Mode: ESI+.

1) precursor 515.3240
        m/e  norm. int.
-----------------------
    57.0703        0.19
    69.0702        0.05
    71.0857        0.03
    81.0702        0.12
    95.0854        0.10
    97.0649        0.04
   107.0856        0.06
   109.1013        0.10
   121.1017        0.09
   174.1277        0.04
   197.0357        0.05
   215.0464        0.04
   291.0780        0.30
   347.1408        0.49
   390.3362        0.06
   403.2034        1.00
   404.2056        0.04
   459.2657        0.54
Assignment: By mass alone: 121.1017 C9H13+, 109.1013 C8H13+, 107.0856 C8H11+, 95.0854 C7H11+, 81.0702 C6H9+, 69.0702 C5H9+, 57.0703 C4H9+. Observed at 5.9 min.

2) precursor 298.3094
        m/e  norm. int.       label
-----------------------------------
    57.0704        0.03     C4H9+
    67.0546        0.03     C5H7+
    69.0702        0.02     C5H9+
    71.0857        0.04    C5H11+
    73.0285        0.03
    81.0700        0.06     C6H9+
    83.0856        0.02    C6H11+
    85.1013        0.01    C6H13+
    87.0442        0.04
    95.0854        0.05    C7H11+
    97.1013        0.03    C7H13+
   102.0912        0.04 C5H12NO+ (C14H28 lost)
   103.0390        0.03
   107.0854        0.03 C8H11+ (C11H29NO lost)
   109.1012        0.04 C8H13+ (C11H27NO lost)
   116.1070        0.03 C6H14NO+ (C13H26 lost)
   121.1012        0.02 C9H13+ (C10H27NO lost)
   298.3097        1.00 precursor
Assignment: Best ion formula, uncertain: C19H40NO+. Confidence 0.59. Observed at 6.0 min.

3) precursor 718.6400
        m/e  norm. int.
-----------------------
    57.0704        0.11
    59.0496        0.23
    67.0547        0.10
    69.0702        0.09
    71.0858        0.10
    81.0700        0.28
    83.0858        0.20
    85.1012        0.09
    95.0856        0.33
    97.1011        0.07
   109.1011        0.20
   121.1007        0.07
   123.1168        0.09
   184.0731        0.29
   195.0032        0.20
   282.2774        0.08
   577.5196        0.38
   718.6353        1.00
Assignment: By mass alone: 123.1168 C9H15+, 121.1007 C9H13+, 109.1011 C8H13+, 97.1011 C7H13+, 95.0856 C7H11+, 85.1012 C6H13+, 83.0858 C6H11+, 81.0700 C6H9+, 71.0858 C5H11+, 69.0702 C5H9+, 67.0547 C5H7+, 59.0496 C3H7O+, 57.0704 C4H9+. Observed at 7.7 min.

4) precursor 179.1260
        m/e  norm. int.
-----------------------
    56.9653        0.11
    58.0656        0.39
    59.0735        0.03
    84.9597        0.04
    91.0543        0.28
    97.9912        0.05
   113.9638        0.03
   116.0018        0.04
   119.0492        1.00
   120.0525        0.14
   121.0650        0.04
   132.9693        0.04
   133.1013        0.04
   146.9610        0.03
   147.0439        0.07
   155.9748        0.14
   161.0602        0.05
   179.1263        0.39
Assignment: Ion formula C11H16NO+; adduct and structure open. What was isolated is the M+1 isotope of that ion. Confidence 0.98. Observed at 8.2 min.

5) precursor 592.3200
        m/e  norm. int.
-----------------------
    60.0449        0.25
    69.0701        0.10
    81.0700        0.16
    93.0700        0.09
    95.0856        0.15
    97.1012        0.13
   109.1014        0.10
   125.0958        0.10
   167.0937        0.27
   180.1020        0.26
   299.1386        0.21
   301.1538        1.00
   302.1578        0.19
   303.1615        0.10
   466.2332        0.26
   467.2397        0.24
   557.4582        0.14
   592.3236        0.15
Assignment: By mass alone: 109.1014 C8H13+, 97.1012 C7H13+, 95.0856 C7H11+, 93.0700 C7H9+, 81.0700 C6H9+, 69.0701 C5H9+, 60.0449 C2H6NO+. Observed at 6.2 min.

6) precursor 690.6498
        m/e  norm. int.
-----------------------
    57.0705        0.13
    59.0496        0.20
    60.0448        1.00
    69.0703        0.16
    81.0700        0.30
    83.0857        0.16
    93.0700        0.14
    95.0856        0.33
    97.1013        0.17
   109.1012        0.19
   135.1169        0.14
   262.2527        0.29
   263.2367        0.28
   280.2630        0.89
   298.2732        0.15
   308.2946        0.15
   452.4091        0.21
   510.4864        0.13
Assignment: Tentative formulas, best first: C43H84N3O3+ (score 0.14, explains 100%). By mass alone: 135.1169 C10H15+, 109.1012 C8H13+, 97.1013 C7H13+, 95.0856 C7H11+, 93.0700 C7H9+, 83.0857 C6H11+, 81.0700 C6H9+, 69.0703 C5H9+, 60.0448 C2H6NO+, 59.0496 C3H7O+, 57.0705 C4H9+. Observed at 6.3 min.

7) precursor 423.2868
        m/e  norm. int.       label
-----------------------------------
    55.0548        0.06     C4H7+
    57.0339        0.07    C3H5O+
    57.0704        0.19     C4H9+
    69.0701        0.14     C5H9+
    71.0858        0.18    C5H11+
    73.0287        0.13   C3H5O2+
    81.0701        0.11     C6H9+
    83.0857        0.12    C6H11+
    85.1013        0.14    C6H13+
    89.0597        0.17
    95.0856        0.16    C7H11+
    97.1012        0.15    C7H13+
    98.9841        0.44    H4O4P+
   109.1012        0.12    C8H13+
   133.0857        0.07
   155.0103        1.00  C3H8O5P+
   183.0417        0.74 C5H12O5P+
   195.1224        0.15
Assignment: Ion C21H44O6P+, likely [M+H]+ of C21H43O6P; structure open. Confidence 0.71. Observed at 6.0 min.

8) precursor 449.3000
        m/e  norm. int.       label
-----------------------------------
    57.0340        0.04    C3H5O+
    67.0545        0.04
    69.0703        0.11     C5H9+
    70.0656        0.03
    71.0860        0.04
    81.0701        0.18     C6H9+
    83.0856        0.08    C6H11+
    95.0855        0.17    C7H11+
    97.1012        0.09    C7H13+
    98.9842        0.60    H4O4P+
   109.1013        0.11    C8H13+
   121.1007        0.06    C9H13+
   123.1167        0.03
   127.0156        0.22  C2H8O4P+
   155.0104        1.00  C3H8O5P+
   183.0418        0.78 C5H12O5P+
   201.0520        0.10 C5H14O6P+
   447.3489        0.08
Assignment: Tentatively the lipid LPA O-20:2 (C23H45O6P, [M+H]+). Confidence 0.66. Observed at 6.2 min.

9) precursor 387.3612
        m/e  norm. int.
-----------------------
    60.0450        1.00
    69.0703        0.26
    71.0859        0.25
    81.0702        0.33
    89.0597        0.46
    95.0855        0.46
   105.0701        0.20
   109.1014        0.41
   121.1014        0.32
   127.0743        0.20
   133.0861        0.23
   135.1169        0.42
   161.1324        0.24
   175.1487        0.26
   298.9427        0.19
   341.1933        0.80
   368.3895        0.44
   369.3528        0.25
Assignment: By mass alone: 161.1324 C12H17+, 135.1169 C10H15+, 133.0861 C6H13O3+, 121.1014 C9H13+, 109.1014 C8H13+, 105.0701 C8H9+, 95.0855 C7H11+, 89.0597 C4H9O2+, 81.0702 C6H9+, 71.0859 C5H11+, 69.0703 C5H9+, 60.0450 C2H6NO+. Observed at 7.1 min.

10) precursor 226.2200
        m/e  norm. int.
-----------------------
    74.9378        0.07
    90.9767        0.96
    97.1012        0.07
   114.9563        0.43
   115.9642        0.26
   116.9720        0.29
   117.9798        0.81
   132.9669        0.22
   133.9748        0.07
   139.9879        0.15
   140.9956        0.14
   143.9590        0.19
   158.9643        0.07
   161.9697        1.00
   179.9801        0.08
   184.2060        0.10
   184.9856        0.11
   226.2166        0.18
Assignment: Not annotated. Observed at 7.7 min.

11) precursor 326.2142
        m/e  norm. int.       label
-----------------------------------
    57.0704        0.06     C4H9+
    60.0448        0.06   C2H6NO+
    69.0702        0.06     C5H9+
    71.0859        0.04    C5H11+
    87.0439        0.04
   140.0164        0.18 C6H6NOS+ (C12H26O lost)
   168.0477        0.09 C8H10NOS+ (C10H22O lost)
   182.0633        0.10 C9H12NOS+ (C9H20O lost)
   196.0791        0.09 C10H14NOS+ (C8H18O lost)
   210.0951        0.08 C11H16NOS+ (C7H16O lost)
   224.1105        0.09 C12H18NOS+ (C6H14O lost)
   238.1259        0.09 C13H20NOS+ (C5H12O lost)
   276.1776        0.23 C17H26NS+ (CH6O2 lost)
   284.2941        0.54
   285.2982        0.18
   294.1880        1.00 C17H28NOS+ (CH4O lost)
   295.1905        0.07
   326.2145        0.66 precursor
Assignment: Ion C18H32NO2S+, likely [M+H]+ of C18H31NO2S; structure open. Confidence 0.71. Observed at 5.9 min.

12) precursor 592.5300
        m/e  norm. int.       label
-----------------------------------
    61.0776        0.03
    81.9776        0.04
    95.0856        0.05    C7H11+
    96.9416        0.04
   142.9383        0.08
   225.2284        0.04
   238.0170        0.04
   262.2523        0.06  C18H32N+
   272.9391        0.04
   309.3258        0.09
   310.3104        0.41 C20H40NO+
   592.5270        1.00 precursor
Assignment: Tentatively the lipid Cer 35:0;O3 (C35H71NO4, [M+Na]+). This ion alone may not settle the call. Confidence 0.68. Observed at 7.6 min.

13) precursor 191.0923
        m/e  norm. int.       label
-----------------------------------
    67.0295        0.21 C3H3N2+ (C6H8N2O lost)
    80.0497        0.10 C5H6N+ (C4H5N3O lost)
    95.0858        0.07 C7H11+ (C2N4O lost)
   108.0558        0.10 C5H6N3+ (C4H5NO lost)
   108.9043        0.11
   109.0762        0.03
   122.0711        0.03
   122.9646        0.04
   123.9725        0.15
   124.0869        0.04
   138.9593        0.04
   148.0870        0.04
   149.0822        1.00 C7H9N4+ (C2H2O lost)
   173.0834        0.03
   191.0924        0.10 precursor
Assignment: Ion C9H11N4O+, likely [M+H]+ of C9H10N4O; structure open. Confidence 0.80. Observed at 6.6 min.

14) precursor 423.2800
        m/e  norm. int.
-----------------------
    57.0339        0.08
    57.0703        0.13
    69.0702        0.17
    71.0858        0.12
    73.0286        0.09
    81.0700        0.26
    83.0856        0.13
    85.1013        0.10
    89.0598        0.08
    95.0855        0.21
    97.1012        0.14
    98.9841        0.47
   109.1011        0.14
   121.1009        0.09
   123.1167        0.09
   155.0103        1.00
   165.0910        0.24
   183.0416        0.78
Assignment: By mass alone: 123.1167 C9H15+, 121.1009 C9H13+, 109.1011 C8H13+, 97.1012 C7H13+, 95.0855 C7H11+, 89.0598 C4H9O2+, 85.1013 C6H13+, 83.0856 C6H11+, 81.0700 C6H9+, 73.0286 C3H5O2+, 71.0858 C5H11+, 69.0702 C5H9+, 57.0703 C4H9+, 57.0339 C3H5O+. Observed at 6.0 min.

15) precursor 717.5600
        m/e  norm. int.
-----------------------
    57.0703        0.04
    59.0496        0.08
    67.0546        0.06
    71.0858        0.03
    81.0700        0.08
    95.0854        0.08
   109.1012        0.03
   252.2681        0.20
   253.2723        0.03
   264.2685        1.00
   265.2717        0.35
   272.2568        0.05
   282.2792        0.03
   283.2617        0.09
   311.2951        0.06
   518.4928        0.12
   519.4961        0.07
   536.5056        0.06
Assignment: By mass alone: 95.0854 C7H11+, 81.0700 C6H9+, 67.0546 C5H7+, 59.0496 C3H7O+. Observed at 6.6 min.

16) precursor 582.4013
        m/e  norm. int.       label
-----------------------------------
    81.0700        0.61     C6H9+
    93.0698        0.52     C7H9+
    95.0491        0.85    C6H7O+
    95.0855        0.55    C7H11+
   107.0854        0.51    C8H11+
   109.1012        0.65    C8H13+
   119.0854        0.82    C9H11+
   121.1012        0.67    C9H13+
   131.0854        0.42   C10H11+
   133.1010        0.66   C10H13+
   143.0856        0.43   C11H11+
   145.1011        1.00   C11H13+
   147.1169        0.61   C11H15+
   157.1011        0.59   C12H13+
   159.1167        0.53   C12H15+
   161.0964        0.46  C11H13O+
   171.1168        0.46   C13H15+
   197.1325        0.52   C15H17+
Assignment: Ion C32H56NO8+, likely [M+NH4]+ of C32H52O8; structure open. Confidence 0.82. Observed at 5.9 min.

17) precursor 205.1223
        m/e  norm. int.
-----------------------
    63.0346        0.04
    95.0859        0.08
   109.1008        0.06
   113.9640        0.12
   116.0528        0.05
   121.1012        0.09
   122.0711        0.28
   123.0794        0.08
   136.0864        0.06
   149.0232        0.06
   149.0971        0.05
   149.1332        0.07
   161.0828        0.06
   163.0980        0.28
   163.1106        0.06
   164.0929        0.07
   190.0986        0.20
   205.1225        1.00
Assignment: Ion formula C13H17O2+; adduct and structure open. A better scan would help confirm this. Observed at 6.2 min.

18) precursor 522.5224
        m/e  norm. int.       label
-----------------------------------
    55.0546        0.04     C4H7+
    57.0704        0.21     C4H9+
    67.0546        0.10     C5H7+
    69.0702        0.13     C5H9+
    71.0859        0.19    C5H11+
    72.0449        0.04   C3H6NO+
    81.0702        0.21     C6H9+
    83.0857        0.16    C6H11+
    85.0648        0.03    C5H9O+
    85.1014        0.10    C6H13+
    93.0697        0.03     C7H9+
    95.0853        0.24    C7H11+
    97.1012        0.05    C7H13+
   109.1012        0.17    C8H13+
   123.1166        0.05    C9H15+
   239.2368        0.12  C16H31O+
   447.3472        0.04
   522.5233        1.00 precursor
Assignment: Ion C34H68NO2+, likely [M+H]+ of C34H67NO2; structure open. Confidence 0.80. Observed at 6.1 min.

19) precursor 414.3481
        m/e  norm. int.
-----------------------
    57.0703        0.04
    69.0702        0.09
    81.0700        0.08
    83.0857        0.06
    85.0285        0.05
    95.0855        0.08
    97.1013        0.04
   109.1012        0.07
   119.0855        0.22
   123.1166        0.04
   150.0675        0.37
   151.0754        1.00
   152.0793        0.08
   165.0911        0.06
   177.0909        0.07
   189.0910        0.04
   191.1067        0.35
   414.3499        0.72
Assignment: Tentative formulas, best first: C24H49NO2P+ (score 0.14, explains 96%). By mass alone: 119.0855 C9H11+, 109.1012 C8H13+, 95.0855 C7H11+, 85.0285 C4H5O2+, 83.0857 C6H11+, 81.0700 C6H9+, 69.0702 C5H9+. Observed at 5.9 min.

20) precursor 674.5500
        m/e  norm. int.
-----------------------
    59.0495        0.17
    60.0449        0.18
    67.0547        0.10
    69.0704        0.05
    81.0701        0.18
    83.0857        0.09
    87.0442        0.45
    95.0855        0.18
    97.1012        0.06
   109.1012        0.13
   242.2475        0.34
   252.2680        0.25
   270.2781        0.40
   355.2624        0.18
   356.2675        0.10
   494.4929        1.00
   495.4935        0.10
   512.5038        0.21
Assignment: Tentative formulas, best first: C45H72NO3+ (score 0.66, explains 96%); C38H77NO6P+ (score 0.15, explains 96%). Assuming C45H72NO3+: fragments: 494.4929 C32H64NO2+, 355.2624 C24H35O2+, 270.2781 C17H36NO+, 252.2680 C17H34N+, 242.2475 C15H32NO+, 109.1012 C8H13+, 97.1012 C7H13+, 95.0855 C7H11+, 87.0442 C4H7O2+, 83.0857 C6H11+, 81.0701 C6H9+, 69.0704 C5H9+, 67.0547 C5H7+, 59.0495 C3H7O+. Observed at 6.3 min.

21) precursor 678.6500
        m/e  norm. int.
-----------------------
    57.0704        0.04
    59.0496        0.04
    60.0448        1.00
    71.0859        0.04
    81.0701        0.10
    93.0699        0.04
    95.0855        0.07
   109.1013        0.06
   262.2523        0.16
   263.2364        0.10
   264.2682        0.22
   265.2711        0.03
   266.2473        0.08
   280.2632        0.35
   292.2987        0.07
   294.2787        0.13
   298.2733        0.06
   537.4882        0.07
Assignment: Tentative formulas, best first: C42H84N3O3+ (score 0.23, explains 94%). By mass alone: 109.1013 C8H13+, 95.0855 C7H11+, 81.0701 C6H9+, 60.0448 C2H6NO+. Observed at 7.6 min.

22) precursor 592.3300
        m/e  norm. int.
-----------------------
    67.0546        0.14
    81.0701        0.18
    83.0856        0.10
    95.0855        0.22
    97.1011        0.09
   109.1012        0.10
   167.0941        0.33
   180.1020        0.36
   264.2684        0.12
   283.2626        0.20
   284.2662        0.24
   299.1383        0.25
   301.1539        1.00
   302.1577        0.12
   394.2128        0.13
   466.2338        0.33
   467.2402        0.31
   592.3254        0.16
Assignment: By mass alone: 109.1012 C8H13+, 97.1011 C7H13+, 95.0855 C7H11+, 83.0856 C6H11+, 81.0701 C6H9+, 67.0546 C5H7+. Observed at 5.8 min.

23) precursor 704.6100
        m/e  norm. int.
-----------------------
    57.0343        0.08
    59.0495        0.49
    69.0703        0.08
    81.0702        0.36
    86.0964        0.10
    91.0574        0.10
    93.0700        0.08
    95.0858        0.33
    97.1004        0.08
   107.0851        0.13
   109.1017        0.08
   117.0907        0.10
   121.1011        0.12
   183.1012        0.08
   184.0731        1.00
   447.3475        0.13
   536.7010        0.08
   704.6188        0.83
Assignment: By mass alone: 121.1011 C9H13+, 109.1017 C8H13+, 107.0851 C8H11+, 95.0858 C7H11+, 93.0700 C7H9+, 86.0964 C5H12N+, 81.0702 C6H9+, 69.0703 C5H9+, 59.0495 C3H7O+, 57.0343 C3H5O+. Observed at 6.4 min.

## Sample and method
Sample origin: Homo sapiens
Instrument: Q Exactive
Study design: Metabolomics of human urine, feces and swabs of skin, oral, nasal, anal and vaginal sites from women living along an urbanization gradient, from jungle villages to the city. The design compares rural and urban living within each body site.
Sample metadata: method: C18 positive ESI, Q Exactive; clinical group: healthy; extract: ethanol-water (9:1); material: feces
Study: Amerindians UrbanizationGradient
